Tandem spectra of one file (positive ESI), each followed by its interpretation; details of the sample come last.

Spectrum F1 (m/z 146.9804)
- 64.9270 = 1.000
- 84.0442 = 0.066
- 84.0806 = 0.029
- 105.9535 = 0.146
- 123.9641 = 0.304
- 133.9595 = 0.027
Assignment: Likely inorganic or metal-containing ion. (p = 0.80). It comes off at 799 s. Energy setting: 35.

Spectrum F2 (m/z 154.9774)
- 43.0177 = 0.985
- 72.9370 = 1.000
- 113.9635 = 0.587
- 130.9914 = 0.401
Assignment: Likely inorganic or metal-containing ion. A better scan would help confirm this. (p = 0.78). It comes off at 800 s. Energy setting: 35.

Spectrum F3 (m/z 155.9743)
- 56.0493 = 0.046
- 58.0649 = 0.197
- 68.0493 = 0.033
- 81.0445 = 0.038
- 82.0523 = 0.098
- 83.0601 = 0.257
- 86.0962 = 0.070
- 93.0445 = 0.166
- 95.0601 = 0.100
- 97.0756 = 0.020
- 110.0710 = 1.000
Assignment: No formula scored well. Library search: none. It comes off at 802 s. Energy setting: 35.

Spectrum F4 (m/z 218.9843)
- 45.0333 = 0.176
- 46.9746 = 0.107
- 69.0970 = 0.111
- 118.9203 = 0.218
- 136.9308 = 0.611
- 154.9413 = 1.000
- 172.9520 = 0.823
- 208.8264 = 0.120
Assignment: Likely inorganic or metal-containing ion. (p = 0.80). It comes off at 802 s. Energy setting: 35.

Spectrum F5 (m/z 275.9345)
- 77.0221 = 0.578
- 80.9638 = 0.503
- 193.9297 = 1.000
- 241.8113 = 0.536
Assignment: Likely inorganic or metal-containing ion. (p = 0.65). It comes off at 801 s. Energy setting: 35.

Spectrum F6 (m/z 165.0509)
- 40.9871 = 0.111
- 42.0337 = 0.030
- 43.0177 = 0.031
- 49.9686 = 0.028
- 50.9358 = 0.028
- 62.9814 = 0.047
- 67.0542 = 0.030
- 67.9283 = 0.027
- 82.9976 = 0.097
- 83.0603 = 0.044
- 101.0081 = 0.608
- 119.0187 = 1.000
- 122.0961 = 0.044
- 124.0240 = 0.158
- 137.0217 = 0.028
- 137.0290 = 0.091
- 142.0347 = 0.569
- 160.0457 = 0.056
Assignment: Reads as magnesium adduct ion (MgC6H9N2O2+). (p = 0.65). It comes off at 799 s. Energy setting: 35.

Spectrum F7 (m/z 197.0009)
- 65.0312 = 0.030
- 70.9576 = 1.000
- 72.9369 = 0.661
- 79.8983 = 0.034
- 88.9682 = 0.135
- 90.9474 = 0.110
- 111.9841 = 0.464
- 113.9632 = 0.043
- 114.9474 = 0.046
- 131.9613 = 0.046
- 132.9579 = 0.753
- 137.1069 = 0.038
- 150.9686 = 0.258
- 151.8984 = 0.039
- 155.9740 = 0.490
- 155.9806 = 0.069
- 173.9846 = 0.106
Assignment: Likely inorganic or metal-containing ion. (p = 0.80). It comes off at 800 s. Energy setting: 35.

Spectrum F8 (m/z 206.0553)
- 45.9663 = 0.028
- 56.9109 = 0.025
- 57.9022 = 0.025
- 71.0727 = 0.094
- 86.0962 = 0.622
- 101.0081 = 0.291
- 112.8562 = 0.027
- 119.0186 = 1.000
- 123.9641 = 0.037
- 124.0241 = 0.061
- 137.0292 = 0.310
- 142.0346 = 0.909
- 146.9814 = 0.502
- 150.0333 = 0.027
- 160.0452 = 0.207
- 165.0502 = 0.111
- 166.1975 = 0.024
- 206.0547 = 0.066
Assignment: Ion formula probably C5H14NNaO4P+. It comes off at 798 s. Energy setting: 35.

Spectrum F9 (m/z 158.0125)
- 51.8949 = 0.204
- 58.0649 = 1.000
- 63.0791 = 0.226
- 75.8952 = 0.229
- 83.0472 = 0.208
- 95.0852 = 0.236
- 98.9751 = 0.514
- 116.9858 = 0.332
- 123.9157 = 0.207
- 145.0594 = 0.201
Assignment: Likely inorganic or metal-containing ion. A better scan would help confirm this. (p = 0.78). It comes off at 802 s. Energy setting: 35.

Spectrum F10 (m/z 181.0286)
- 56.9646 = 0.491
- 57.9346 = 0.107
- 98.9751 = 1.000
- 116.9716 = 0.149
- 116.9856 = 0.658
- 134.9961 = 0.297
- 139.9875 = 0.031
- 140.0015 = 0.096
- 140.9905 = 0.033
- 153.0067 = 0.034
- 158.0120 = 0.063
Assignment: Likely inorganic or metal-containing ion. (p = 0.80). It comes off at 798 s. Energy setting: 35.

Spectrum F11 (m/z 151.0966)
- 42.0337 = 0.037
- 43.0177 = 0.029
- 45.0333 = 1.000 = C2H5O+
- 89.0594 = 0.088 = C4H9O2+
Assignment: [M+H]+ of C6H14O4; best candidate, uncertain: Triethylene glycol, OCCOCCOCCO. (p = 0.56). It comes off at 799 s. Energy setting: 35.
Possible structures for C6H14O4 [M+H]+ (probability): Triethylene glycol, OCCOCCOCCO (0.56); none of these (0.44)

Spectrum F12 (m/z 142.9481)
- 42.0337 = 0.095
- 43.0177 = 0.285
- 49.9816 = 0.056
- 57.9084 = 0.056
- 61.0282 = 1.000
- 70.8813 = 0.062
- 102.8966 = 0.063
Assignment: No formula scored well. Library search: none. It comes off at 800 s. Energy setting: 35.

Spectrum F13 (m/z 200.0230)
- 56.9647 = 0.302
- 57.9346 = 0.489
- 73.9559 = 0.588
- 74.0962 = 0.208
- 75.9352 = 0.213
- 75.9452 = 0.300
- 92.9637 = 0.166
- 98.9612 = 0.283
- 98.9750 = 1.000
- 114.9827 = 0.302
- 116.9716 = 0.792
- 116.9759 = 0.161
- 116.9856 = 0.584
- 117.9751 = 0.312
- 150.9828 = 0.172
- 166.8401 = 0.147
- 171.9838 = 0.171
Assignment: Likely inorganic or metal-containing ion. (p = 0.80). It comes off at 798 s. Energy setting: 35.

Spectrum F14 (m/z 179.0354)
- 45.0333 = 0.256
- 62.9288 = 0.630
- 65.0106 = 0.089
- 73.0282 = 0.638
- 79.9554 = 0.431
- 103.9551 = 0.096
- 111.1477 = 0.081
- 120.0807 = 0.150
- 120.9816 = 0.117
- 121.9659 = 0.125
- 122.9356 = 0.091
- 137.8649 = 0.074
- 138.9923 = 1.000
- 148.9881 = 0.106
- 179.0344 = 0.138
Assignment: Small ions: 73.0282 C3H5O2+, 45.0333 C2H5O+. No formula scored well. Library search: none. It comes off at 802 s. Energy setting: 35.

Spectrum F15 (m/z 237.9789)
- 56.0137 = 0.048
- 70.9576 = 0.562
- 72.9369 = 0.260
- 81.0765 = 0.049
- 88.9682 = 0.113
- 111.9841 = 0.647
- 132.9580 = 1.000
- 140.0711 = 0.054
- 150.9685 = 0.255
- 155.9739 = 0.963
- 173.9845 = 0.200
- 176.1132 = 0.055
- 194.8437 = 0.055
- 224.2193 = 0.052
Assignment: Likely inorganic or metal-containing ion. (p = 0.80). It comes off at 800 s. Energy setting: 35.

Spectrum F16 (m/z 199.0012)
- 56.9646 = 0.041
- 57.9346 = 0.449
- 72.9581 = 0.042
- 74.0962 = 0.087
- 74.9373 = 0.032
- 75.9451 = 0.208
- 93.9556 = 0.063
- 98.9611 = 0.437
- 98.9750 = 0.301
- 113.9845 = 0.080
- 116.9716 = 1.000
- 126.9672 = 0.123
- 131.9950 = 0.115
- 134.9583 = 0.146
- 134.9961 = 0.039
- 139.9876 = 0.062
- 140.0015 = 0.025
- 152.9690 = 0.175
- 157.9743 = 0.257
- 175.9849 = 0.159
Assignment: Likely inorganic or metal-containing ion. (p = 0.80). It comes off at 798 s. Energy setting: 35.

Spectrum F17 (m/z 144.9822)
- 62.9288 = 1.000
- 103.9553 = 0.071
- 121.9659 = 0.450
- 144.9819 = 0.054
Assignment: Likely inorganic or metal-containing ion. (p = 0.80). It comes off at 799 s. Energy setting: 35.

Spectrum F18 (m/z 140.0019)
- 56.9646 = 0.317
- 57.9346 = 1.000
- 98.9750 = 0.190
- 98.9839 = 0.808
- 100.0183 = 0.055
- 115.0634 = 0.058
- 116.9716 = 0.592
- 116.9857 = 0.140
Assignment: Likely inorganic or metal-containing ion. (p = 0.80). It comes off at 800 s. Energy setting: 35.

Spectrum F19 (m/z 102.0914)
- 42.0337 = 0.139 = C2H4N+
- 43.0177 = 0.812 = C2H3O+
- 46.0650 = 0.024
- 58.0649 = 0.260 = C3H8N+
- 59.0728 = 0.100
- 61.0282 = 1.000
- 74.0962 = 0.052 = C4H12N+
- 102.0911 = 0.158 = precursor
Assignment: Composition C5H12NO+; not identified further. (p = 1.00) The spectrum may be mixed. It comes off at 800 s. Energy setting: 35.
Possible structures for C5H12NO [M]+ (probability): acetyl(trimethyl)azanium, CC(=O)[N+](C)(C)C (0.18); Glycine betaine aldehyde, C[N+](C)(C)CC=O (0.14); none of these (0.68)

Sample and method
Organism or sample type: Homo sapiens
MS platform: Thermo Orbitrap Fusion Lumos Tribrid
Study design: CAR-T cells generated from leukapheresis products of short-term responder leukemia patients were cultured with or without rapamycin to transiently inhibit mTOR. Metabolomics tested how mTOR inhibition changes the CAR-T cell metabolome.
Sample: health: leukemia, short-term responder to CD19 CAR T therapy; method: HILIC positive mode; treatment: untreated control; material: CAR-T cells; outcome: Short term responders
Data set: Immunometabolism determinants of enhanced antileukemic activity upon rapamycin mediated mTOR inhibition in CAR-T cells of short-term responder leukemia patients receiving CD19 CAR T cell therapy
